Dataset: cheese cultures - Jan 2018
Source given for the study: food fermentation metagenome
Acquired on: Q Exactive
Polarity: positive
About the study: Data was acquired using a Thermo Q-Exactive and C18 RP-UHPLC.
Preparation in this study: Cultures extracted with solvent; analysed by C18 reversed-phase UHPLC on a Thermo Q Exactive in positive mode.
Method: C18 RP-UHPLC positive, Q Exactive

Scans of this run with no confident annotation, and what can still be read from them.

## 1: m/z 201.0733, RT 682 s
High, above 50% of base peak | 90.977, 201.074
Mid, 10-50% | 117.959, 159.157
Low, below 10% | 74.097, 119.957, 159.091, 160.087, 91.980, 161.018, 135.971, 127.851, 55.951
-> Formula: undetermined. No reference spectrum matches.

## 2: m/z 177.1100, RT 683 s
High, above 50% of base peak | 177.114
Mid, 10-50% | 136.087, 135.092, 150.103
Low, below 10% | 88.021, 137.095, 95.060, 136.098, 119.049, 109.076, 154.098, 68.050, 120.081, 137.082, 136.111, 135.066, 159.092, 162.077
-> Formula: undetermined. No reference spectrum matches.

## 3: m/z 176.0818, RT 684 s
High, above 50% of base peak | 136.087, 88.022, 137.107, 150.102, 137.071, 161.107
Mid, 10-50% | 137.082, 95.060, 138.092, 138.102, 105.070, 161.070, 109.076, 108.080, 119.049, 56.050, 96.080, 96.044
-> Ion formula probably C9H10N3O+. The call may need more than this one scan. Some main peaks are unassigned, so the spectrum may be mixed.
